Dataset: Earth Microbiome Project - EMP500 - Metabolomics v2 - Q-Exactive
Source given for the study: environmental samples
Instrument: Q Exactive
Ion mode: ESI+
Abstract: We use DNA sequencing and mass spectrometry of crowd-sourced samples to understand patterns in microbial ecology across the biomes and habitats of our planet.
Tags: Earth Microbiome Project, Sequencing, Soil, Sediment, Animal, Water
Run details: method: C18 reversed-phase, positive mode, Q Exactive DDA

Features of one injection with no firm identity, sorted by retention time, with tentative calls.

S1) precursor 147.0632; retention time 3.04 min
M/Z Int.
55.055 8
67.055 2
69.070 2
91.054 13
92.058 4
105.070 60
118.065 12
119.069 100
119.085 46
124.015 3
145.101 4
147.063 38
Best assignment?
Ion formula probably C9H8NO+. What was isolated is the M+1 isotope of that ion.

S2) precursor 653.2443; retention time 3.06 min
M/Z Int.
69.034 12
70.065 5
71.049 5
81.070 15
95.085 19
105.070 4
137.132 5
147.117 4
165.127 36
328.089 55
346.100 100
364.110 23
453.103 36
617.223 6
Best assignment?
Low-mass fragments fit 165.127 C11H17O+, 137.132 C10H17+, 95.085 C7H11+, 81.070 C6H9+, 70.065 C4H8N+, 69.034 C4H5O+. Formula: undetermined. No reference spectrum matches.

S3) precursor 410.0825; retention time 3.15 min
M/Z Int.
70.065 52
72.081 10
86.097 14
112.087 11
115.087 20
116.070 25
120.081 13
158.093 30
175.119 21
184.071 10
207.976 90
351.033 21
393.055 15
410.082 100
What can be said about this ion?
Low-mass fragments fit 158.093 C6H12N3O2+, 120.081 C8H10N+, 116.070 C5H10NO2+, 115.087 C5H11N2O+, 112.087 C5H10N3+, 86.097 C5H12N+, 72.081 C4H10N+, 70.065 C4H8N+. Commonly read as 70.065 (proline immonium), though other structures fit. Candidate ion formulas, none certain: C16H21BrN5O3+, score 0.10. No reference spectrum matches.

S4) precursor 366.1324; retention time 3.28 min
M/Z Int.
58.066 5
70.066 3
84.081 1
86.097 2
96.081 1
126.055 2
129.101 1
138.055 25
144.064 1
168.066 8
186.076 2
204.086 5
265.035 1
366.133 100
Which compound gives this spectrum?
Low-mass fragments fit 168.066 C8H10NO3+, 138.055 C7H8NO2+, 126.055 C6H8NO2+, 86.097 C5H12N+, 70.066 C4H8N+, 58.066 C3H8N+. Candidate ion formulas, none certain: C21H20NO5+, score 0.29. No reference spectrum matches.

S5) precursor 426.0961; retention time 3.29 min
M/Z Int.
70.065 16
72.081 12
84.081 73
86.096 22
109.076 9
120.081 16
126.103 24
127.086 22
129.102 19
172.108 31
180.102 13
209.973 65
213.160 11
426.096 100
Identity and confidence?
Candidate ion formulas, none certain: C17H20N3O8S+, score 0.74. Top candidate: [M+H]+ of C17H19N3O8S. Assuming C17H20N3O8S+: main product ions: 180.102 C10H14NO2+, 172.108 C7H14N3O2+, 129.102 C6H13N2O+, 127.086 C6H11N2O+, 126.103 C6H12N3+, 120.081 C8H10N+, 109.076 C6H9N2+, 86.096 C5H12N+, 84.081 C5H10N+, 72.081 C4H10N+, 70.065 C4H8N+. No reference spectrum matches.

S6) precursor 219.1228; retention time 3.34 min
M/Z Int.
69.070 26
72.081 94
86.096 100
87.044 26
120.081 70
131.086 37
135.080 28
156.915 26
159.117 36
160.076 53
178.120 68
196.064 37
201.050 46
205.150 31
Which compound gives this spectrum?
Low-mass fragments fit 120.081 C8H10N+, 87.044 C4H7O2+, 86.096 C5H12N+, 72.081 C4H10N+, 69.070 C5H9+. Commonly read as 120.081 (phenylalanine immonium), 86.096 (leucine or isoleucine immonium), though other structures fit. Formula: undetermined. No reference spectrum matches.

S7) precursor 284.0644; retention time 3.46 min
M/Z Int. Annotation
62.998 6
70.065 8 C4H8N+
86.097 9 C5H12N+
146.073 41 C10H10O+•
159.080 9
173.096 14
179.923 6
188.120 35 C13H16O+•
198.975 29 C8H8BrO+ loss of C5H11N
213.064 9
224.991 27 C10H10BrO+ loss of C3H9N
267.037 33 C13H16BrO+ loss of NH3
284.064 100 precursor
What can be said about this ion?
Ion formula probably C13H19BrNO+.

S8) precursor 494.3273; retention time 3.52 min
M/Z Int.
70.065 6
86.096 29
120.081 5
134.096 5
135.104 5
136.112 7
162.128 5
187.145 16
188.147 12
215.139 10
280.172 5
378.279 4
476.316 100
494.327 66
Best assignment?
Neutral losses: H2O to 476.316. Low-mass fragments fit 136.112 C9H14N+, 120.081 C8H10N+, 86.096 C5H12N+, 70.065 C4H8N+. Commonly read as 86.096 (leucine or isoleucine immonium), though other structures fit. Formula: undetermined. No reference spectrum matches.

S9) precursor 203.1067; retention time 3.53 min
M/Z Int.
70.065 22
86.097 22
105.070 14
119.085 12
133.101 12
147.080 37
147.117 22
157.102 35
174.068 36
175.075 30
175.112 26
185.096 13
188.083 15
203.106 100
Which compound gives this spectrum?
Neutral losses: H2O to 185.096, CO to 175.112, C2H4 to 175.075, CH2O2 to 157.102. Low-mass fragments fit 157.102 C12H13+, 147.117 C11H15+, 133.101 C10H13+, 119.085 C9H11+, 105.070 C8H9+, 86.097 C5H12N+, 70.065 C4H8N+. Commonly read as 86.097 (leucine or isoleucine immonium), 70.065 (proline immonium), though other structures fit. Formula: undetermined. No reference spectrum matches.

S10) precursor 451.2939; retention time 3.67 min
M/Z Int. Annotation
70.065 7 C4H8N+
86.097 8 C5H12N+
114.149 4
139.853 4
163.795 4
271.178 12 C15H24N2NaO+
355.273 5
377.256 100 C23H34N2NaO+ loss of C3H6O2
407.304 7 C25H40N2NaO+ loss of CO2
451.291 44 precursor
What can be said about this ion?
Ion formula probably C26H40N2NaO3+. This ion alone may not settle the call.

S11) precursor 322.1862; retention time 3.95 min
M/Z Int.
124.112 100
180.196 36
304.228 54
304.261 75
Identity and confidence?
Ion formula probably C14H28NO7+. This ion alone may not settle the call.

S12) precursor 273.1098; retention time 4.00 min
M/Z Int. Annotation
69.034 25 C4H5O+
87.044 8 C4H7O2+
101.060 7 C5H9O2+
135.990 6
181.117 6
195.116 7
217.154 8
273.110 100 precursor
Which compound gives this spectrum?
Ion formula probably C14H18NaO4+.

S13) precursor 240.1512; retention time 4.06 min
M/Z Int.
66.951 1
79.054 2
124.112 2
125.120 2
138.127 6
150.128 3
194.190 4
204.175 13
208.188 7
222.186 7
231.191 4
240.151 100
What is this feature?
Neutral losses: HCl to 204.175. Low-mass fragments fit 150.128 C10H16N+, 138.127 C9H16N+, 124.112 C8H14N+, 79.054 C6H7+. Formula: undetermined. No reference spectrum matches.

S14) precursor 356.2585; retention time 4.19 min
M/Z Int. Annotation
53.948 2
70.065 3 C4H8N+
84.081 3 C5H10N+
121.065 11 C8H9O+
122.068 4
124.112 3 C8H14N+
148.034 3
177.151 4 C12H19N+•
234.185 4 C15H24NO+
255.007 2
258.186 3 C17H24NO+ loss of C6H10O
338.247 6 C23H32NO+ loss of H2O
338.284 7
356.257 100 precursor
Best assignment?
Ion formula probably C23H34NO2+.
Possible structures for C23H33NO2 [M+H]+ (probability): COc1ccc(CNCCC(c2ccc(OC(C)C)cc2)C(C)C)cc1: 16%; 4-methoxy-N-[(4-methoxyphenyl)methyl]-N-octylaniline, CCCCCCCCN(Cc1ccc(OC)cc1)c1ccc(OC)cc1: 7%; 3-methoxy-N-[(4-methoxyphenyl)methyl]-N-octylaniline, CCCCCCCCN(Cc1ccc(OC)cc1)c1cccc(OC)c1: 6%; not listed: 71%

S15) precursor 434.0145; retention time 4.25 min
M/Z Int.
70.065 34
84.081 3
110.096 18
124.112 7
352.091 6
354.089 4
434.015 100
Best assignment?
Low-mass fragments fit 124.112 C8H14N+, 110.096 C7H12N+, 84.081 C5H10N+, 70.065 C4H8N+. Commonly read as 70.065 (proline immonium), though other structures fit. Formula: undetermined. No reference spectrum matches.

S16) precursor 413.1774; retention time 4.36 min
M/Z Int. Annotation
109.026 4 C4H6NaO2+
127.037 5 C4H8NaO3+
145.097 3
165.127 6 C11H17O+
166.130 7
167.133 4
213.073 59 C8H14NaO5+
223.094 31 C10H16NaO4+
227.088 5 C9H16NaO5+
309.130 26 C14H22NaO6+
327.141 28 C14H24NaO7+ loss of C4H6O2
398.734 3
413.178 100 precursor
Identity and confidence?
Ion formula probably C18H30NaO9+.
Possible structures for C18H30O9 [M+Na]+ (probability): CCCCOC(=O)CC(O)(CC(=O)OCCCC)C(=O)OCC(=O)OCC: 13%; not listed: 87%

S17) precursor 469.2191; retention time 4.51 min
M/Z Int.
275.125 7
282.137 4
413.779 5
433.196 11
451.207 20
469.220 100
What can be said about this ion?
Ion formula probably C25H34NaO7+. This ion alone may not settle the call.

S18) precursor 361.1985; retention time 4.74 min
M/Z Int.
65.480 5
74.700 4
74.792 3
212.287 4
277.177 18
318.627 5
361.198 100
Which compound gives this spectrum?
Ion formula probably C19H30NaO5+. This ion alone may not settle the call.

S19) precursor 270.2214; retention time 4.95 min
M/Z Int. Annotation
94.909 1
98.060 8
112.076 3
129.070 3 C10H9+
144.081 6 C10H10N+
146.096 3 C10H12N+
157.101 4 C12H13+
159.117 16 C12H15+
185.132 21 C14H17+ loss of C5H11N
199.135 1
210.221 3
212.143 5 C15H18N+ loss of C4H10
214.159 6 C15H20N+ loss of C4H8
270.221 100 precursor
Which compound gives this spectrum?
Ion formula probably C19H28N+.

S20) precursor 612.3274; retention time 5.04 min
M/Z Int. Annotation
71.073 2
86.096 33 C5H12N+
104.107 4 C5H14NO+
146.982 5 C2H5NaO4P+
373.235 8
429.261 100
553.253 14 C26H43NaO9P+ loss of C3H9N
Identity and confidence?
Ion formula probably C29H52NNaO9P+. A better scan would help confirm this.

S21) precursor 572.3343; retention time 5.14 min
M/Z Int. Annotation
60.081 4 C3H10N+
86.096 15 C5H12N+
104.107 33 C5H14NO+
125.000 6 C2H6O4P+
184.073 100 C5H15NO4P+
213.159 2
254.186 2
255.143 2
Identity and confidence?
Ion formula probably C29H51NO8P+.

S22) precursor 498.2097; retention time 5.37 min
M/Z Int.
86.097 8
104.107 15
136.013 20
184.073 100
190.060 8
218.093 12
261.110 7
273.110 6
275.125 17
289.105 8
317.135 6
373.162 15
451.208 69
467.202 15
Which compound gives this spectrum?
Low-mass fragments fit 104.107 C5H14NO+, 86.097 C5H12N+. Formula: undetermined. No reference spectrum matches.

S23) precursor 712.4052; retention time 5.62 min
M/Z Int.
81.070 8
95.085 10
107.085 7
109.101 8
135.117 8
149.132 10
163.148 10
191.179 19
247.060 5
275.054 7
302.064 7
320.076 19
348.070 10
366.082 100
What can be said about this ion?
Low-mass fragments fit 163.148 C12H19+, 149.132 C11H17+, 135.117 C10H15+, 109.101 C8H13+, 107.085 C8H11+, 95.085 C7H11+, 81.070 C6H9+. Candidate ion formulas, none certain: C40H58NO10+, score 0.45. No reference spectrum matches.

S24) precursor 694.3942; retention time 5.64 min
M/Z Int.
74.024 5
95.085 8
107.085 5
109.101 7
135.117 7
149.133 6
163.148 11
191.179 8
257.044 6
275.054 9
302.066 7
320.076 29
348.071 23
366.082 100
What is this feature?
Low-mass fragments fit 163.148 C12H19+, 149.133 C11H17+, 135.117 C10H15+, 109.101 C8H13+, 107.085 C8H11+, 95.085 C7H11+, 74.024 C2H4NO2+. Candidate ion formulas, none certain: C40H56NO9+, score 0.45; C33H61NO12P+, score 0.09. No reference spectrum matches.

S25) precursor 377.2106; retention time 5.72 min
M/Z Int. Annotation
81.070 11 C6H9+
95.085 13 C7H11+
109.101 9 C8H13+
133.065 8 C9H9O+
135.080 11 C9H11O+
145.065 12 C10H9O+
147.080 13 C10H11O+
159.117 8 C12H15+
171.081 8 C12H11O+
209.131 7
265.158 10 C19H21O+
349.216 8 C24H29O2+ loss of CO
359.201 13 C25H27O2+ loss of H2O
377.210 100 precursor
Annotation?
Ion formula probably C25H29O3+.

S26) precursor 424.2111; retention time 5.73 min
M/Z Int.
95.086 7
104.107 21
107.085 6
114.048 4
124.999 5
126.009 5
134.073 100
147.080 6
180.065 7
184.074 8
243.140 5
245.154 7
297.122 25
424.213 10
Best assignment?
Low-mass fragments fit 107.085 C8H11+, 104.107 C5H14NO+, 95.086 C7H11+. Commonly read as 104.107 (choline), though other structures fit. Formula: undetermined. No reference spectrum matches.

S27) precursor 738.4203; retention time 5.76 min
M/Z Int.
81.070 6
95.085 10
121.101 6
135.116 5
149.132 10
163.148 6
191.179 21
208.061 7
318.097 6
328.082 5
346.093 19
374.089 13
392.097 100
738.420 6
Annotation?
Low-mass fragments fit 163.148 C12H19+, 149.132 C11H17+, 121.101 C9H13+, 95.085 C7H11+, 81.070 C6H9+. Candidate ion formulas, none certain: C42H60NO10+, score 0.46. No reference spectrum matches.

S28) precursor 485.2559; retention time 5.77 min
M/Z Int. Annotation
81.070 53 C6H9+
83.086 21 C6H11+
93.070 29 C7H9+
95.085 100 C7H11+
107.085 29 C8H11+
109.101 83 C8H13+
121.101 44 C9H13+
123.117 72 C9H15+
135.117 22 C10H15+
137.132 26 C10H17+
187.072 21
204.098 28
387.289 30 C25H39O3+ loss of H2O4S
405.298 70 C25H41O4+ loss of SO3
Identity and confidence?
Ion formula probably C25H41O7S+. This ion alone may not settle the call.

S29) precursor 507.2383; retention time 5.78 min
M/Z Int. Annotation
87.875 2
95.085 5 C7H11+
109.101 4
149.133 4 C11H17+
163.148 4
184.073 3
191.179 11 C14H23+
218.007 2
219.099 4 C11H16NaO3+
329.255 2
364.200 2
409.271 100 C25H38NaO3+ loss of H2O4S
427.282 73 C25H40NaO4+ loss of SO3
462.296 3
What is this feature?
Ion formula probably C25H40NaO7S+.
